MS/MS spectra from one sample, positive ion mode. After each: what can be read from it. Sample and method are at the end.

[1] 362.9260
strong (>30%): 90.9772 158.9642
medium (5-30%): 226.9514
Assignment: Reads as inorganic or metal-containing ion. Eluted at 1.0 min.

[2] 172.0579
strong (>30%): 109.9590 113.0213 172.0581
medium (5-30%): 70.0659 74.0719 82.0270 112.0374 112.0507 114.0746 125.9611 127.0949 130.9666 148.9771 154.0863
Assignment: Ion C5H11NNaO4+, likely [M+Na]+ of C5H11NO4; structure open. Eluted at 1.0 min.

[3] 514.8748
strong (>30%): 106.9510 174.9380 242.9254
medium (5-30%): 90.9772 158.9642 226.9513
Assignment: Reads as inorganic or metal-containing ion. Eluted at 1.0 min.

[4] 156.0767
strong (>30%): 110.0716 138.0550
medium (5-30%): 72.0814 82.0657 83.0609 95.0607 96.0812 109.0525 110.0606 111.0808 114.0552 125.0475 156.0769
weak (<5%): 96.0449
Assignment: Tentatively histidine, NC(Cc1c[nH]cn1)C(=O)O or a related isomer (C6H9N3O2, [M+H]+). Eluted at 1.0 min.
Candidates for C6H9N3O2 [M+H]+, with the chance of each: histidine, NC(Cc1c[nH]cn1)C(=O)O (0.31); something else (0.69)
Fragment ions: 72.0814: C4H10N+ (loss of C2N2O2); 82.0657: C5H8N+ (loss of CH2N2O2); 83.0609: C4H7N2+ (loss of C2H3NO2); 95.0607: C5H7N2+ (loss of CH3NO2); 96.0449: C5H6NO+ (loss of CH4N2O); 110.0716: C5H8N3+ (loss of CH2O2); 114.0552: C5H8NO2+ (loss of CH2N2); 156.0769: C6H10N3O2+ precursor

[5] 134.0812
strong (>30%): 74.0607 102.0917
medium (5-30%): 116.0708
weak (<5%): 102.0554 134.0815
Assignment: Ion C5H12NO3+, likely [M+H]+ of C5H11NO3; structure open. Eluted at 1.0 min.

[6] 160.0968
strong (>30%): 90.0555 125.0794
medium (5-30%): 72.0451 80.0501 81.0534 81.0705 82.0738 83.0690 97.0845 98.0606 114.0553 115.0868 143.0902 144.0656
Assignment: Ion C7H14NO3+, likely [M+H]+ of C7H13NO3; structure open. Eluted at 1.0 min.

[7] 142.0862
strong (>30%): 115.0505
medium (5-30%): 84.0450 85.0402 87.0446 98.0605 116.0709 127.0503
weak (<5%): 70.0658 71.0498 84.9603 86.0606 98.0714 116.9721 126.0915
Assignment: Best ion formula, uncertain: C7H12NO2+. Much of the strong signal is not assigned to this ion. Eluted at 1.1 min.

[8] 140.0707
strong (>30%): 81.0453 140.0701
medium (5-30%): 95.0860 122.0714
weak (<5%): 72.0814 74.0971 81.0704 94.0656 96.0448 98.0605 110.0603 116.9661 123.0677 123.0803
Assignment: Best ion formula, uncertain: C7H10NO2+. Eluted at 1.1 min.

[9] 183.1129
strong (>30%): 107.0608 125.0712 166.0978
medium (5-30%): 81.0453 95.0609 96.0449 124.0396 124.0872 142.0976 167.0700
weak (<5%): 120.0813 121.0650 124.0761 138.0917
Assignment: Best ion formula, uncertain: C9H15N2O2+. Eluted at 1.1 min.

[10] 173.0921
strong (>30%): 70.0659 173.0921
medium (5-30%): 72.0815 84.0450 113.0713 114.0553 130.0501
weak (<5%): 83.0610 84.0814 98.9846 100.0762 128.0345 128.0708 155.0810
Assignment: Ion C7H13N2O3+, likely [M+H]+ of C7H12N2O3; structure open. Eluted at 1.1 min.
Fragment ions: 70.0659: C4H8N+; 72.0815: C4H10N+; 84.0450: C4H6NO+ (loss of C3H7NO2); 113.0713: C5H9N2O+ (loss of C2H4O2); 114.0553: C5H8NO2+ (loss of C2H5NO); 130.0501: C5H8NO3+ (loss of C2H5N); 173.0921: C7H13N2O3+ precursor

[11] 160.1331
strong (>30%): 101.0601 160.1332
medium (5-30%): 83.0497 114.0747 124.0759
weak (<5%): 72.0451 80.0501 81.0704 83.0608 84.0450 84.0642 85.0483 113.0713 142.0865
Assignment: Best ion formula, uncertain: C8H18NO2+. Eluted at 1.1 min.
Fragment ions: 80.0501: C5H6N+ (loss of C3H12O2); 81.0704: C6H9+ (loss of C2H9NO2); 83.0497: C5H7O+ (loss of C3H11NO); 101.0601: C5H9O2+ (loss of C3H9N); 160.1332: C8H18NO2+ precursor

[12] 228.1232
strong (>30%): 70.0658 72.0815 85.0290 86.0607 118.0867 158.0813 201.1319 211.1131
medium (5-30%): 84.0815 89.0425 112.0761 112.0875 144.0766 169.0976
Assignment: Best ion formula, uncertain: C11H18NO4+. The call may need more than this one scan. Eluted at 1.1 min.
Fragment ions: 70.0658: C4H8N+; 72.0815: C4H10N+; 84.0815: C5H10N+; 85.0290: C4H5O2+; 86.0607: C4H8NO+; 112.0761: C6H10NO+; 118.0867: C5H12NO2+; 158.0813: C7H12NO3+ (loss of C4H6O)

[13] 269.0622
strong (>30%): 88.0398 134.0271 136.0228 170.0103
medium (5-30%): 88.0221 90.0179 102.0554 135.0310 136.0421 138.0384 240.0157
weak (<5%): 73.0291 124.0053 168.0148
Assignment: Tentatively CNC(CSSCC(NC)C(=O)O)C(=O)O (C8H16N2O4S2, [M+H]+). Likely class: Carboxylic acids and derivatives. A better scan would help confirm this. Eluted at 1.1 min.
Candidates for C8H16N2O4S2 [M+H]+, with the chance of each: CNC(CSSCC(NC)C(=O)O)C(=O)O (0.57); something else (0.43)
Fragment ions: 73.0291: C3H5O2+; 88.0221: C3H6NS+; 88.0398: C3H6NO2+; 90.0179: C2H4NO3+; 102.0554: C4H8NO2+; 134.0271: C4H8NO2S+; 136.0421: C4H10NO2S+; 138.0384: C7H8NS+; 168.0148: C4H10NO2S2+; 170.0103: C7H8NS2+ (loss of CH9NO4)

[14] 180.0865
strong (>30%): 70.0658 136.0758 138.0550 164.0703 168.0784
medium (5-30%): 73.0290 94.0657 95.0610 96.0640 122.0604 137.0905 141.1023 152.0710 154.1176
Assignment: Best ion formula, uncertain: C6H14NO5+. Much of the strong signal is not assigned to this ion. Eluted at 1.1 min.

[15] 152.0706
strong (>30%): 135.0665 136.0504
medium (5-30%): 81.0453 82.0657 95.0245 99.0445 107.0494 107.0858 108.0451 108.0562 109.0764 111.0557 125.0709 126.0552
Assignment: Ion C8H10NO2+, likely [M+H]+ of C8H9NO2; structure open. Eluted at 1.2 min.

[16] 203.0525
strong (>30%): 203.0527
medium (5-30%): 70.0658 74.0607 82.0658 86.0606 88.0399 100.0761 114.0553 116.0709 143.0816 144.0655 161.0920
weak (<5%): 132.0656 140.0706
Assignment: Unassigned. Eluted at 1.2 min.

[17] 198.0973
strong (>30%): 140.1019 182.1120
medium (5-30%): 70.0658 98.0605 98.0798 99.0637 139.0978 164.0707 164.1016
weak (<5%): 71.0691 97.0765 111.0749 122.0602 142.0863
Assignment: Best ion formula, uncertain: C6H16NO6+. Another ion of the same compound would help confirm this. Much of the strong signal is not assigned to this ion. Eluted at 1.2 min.

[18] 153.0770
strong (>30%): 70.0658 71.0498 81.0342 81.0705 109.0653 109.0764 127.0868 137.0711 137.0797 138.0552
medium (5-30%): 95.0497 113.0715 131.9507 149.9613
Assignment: Best ion formula, uncertain: C6H9N4O+. Much of the strong signal is not assigned to this ion. Eluted at 1.2 min.

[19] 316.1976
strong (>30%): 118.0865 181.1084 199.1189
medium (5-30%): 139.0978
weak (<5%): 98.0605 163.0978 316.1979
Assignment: Formula candidates: C13H26N5O4+ (100% of fragment height). The first would be C13H25N5O4 as [M+H]+. If C13H26N5O4+: assigned ions: 199.1189 C8H15N4O2+, 181.1084 C8H13N4O+, 139.0978 C6H11N4+, 118.0865 C5H12NO2+, 98.0605 C5H8NO+. Eluted at 1.2 min.

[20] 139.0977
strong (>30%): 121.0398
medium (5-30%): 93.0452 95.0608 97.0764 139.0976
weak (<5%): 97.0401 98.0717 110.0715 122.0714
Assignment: Ion C6H11N4+, likely [M+H]+ of C6H10N4; structure open. Eluted at 1.2 min.

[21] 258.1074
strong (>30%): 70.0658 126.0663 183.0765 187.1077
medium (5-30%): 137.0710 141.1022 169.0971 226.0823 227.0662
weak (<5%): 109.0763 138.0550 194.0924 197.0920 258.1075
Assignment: Precursor loses CH4O to 226.0823, C2H5NO2 to 183.0765, C5H8O4 to 126.0663. Low-mass fragments fit 169.0971 C8H13N2O2+, 141.1022 C7H13N2O+, 137.0710 C7H9N2O+, 126.0663 C5H8N3O+. Eluted at 1.2 min.

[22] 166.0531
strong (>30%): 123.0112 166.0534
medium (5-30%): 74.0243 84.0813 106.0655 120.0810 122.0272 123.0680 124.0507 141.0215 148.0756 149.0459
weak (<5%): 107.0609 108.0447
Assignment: Best ion formula, uncertain: C5H12NO3S+. Eluted at 1.2 min.

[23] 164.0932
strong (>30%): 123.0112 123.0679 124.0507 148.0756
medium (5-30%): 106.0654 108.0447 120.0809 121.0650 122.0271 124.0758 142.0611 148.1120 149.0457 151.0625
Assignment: Low-mass fragments fit 148.0756 C9H10NO+, 124.0758 C7H10NO+, 121.0650 C8H9O+, 120.0809 C8H10N+, 108.0447 C6H6NO+, 106.0654 C7H8N+. Eluted at 1.2 min.

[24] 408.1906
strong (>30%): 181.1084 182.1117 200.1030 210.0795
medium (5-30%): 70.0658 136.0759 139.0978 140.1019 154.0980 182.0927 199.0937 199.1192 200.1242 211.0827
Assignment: Low-mass fragments fit 154.0980 C7H12N3O+, 139.0978 C6H11N4+, 136.0759 C8H10NO+. Eluted at 1.3 min.

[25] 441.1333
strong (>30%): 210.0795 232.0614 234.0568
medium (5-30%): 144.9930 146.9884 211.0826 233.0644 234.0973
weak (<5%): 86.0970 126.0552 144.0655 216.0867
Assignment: Best ion formula, uncertain: C14H30N2NaO8S2+. Likely class: Oxazinanes. Eluted at 1.3 min.
Fragment ions: 86.0970: C5H12N+; 144.9930: C3H6NaO3S+; 210.0795: C7H16NO4S+; 234.0973: C9H16NO6+

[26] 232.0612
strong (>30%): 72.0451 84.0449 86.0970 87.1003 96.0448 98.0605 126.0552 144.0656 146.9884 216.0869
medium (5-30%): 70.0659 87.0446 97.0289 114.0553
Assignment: Low-mass fragments fit 126.0552 C6H8NO2+, 97.0289 C5H5O2+, 96.0448 C5H6NO+, 84.0449 C4H6NO+. Eluted at 1.3 min.

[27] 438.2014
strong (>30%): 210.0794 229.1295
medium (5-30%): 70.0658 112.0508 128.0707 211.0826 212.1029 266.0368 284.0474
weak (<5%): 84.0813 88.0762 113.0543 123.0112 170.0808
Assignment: Low-mass fragments fit 128.0707 C6H10NO2+, 112.0508 C4H6N3O+. Formula candidates: C16H32N5O7S+ (73% of fragment height). Eluted at 1.3 min.

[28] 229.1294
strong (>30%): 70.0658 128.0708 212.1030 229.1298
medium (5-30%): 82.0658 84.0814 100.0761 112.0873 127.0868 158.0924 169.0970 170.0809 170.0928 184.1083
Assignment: Ion C9H17N4O3+, likely [M+H]+ of C9H16N4O3; structure open. Likely class: Carboxylic acids and derivatives. Eluted at 1.3 min.
Fragment ions: 70.0658: C4H8N+; 82.0658: C5H8N+; 84.0814: C5H10N+; 100.0761: C5H10NO+; 112.0873: C5H10N3+; 127.0868: C6H11N2O+; 128.0708: C6H10NO2+; 158.0924: C6H12N3O2+ (loss of C3H5NO); 169.0970: C8H13N2O2+ (loss of CH4N2O); 170.0809: C8H12NO3+ (loss of CH5N3); 170.0928: C7H12N3O2+ (loss of C2H5NO); 184.1083: C8H14N3O2+ (loss of CH3NO); 212.1030: C9H14N3O3+ (loss of NH3); 229.1298: C9H17N4O3+ precursor

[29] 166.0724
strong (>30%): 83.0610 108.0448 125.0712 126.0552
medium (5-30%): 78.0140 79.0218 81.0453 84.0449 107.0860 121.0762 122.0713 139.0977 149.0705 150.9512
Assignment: Low-mass fragments fit 126.0552 C6H8NO2+, 125.0712 C6H9N2O+, 122.0713 C6H8N3+, 121.0762 C7H9N2+, 108.0448 C6H6NO+, 81.0453 C4H5N2+. Eluted at 1.4 min.

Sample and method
Species: Streptomyces scabiei
MS platform: Q Exactive
Study design: Streptomyces scabiei 87.22 was grown on three media (modified MYM, YMS and OBA) and extracted with ethyl acetate. Medium-only controls were run alongside cultures to separate strain metabolites from medium background.
Medium: modified MYM agar
Strain: 87.22
Extract: ethyl acetate
Genotype: wild type
Study: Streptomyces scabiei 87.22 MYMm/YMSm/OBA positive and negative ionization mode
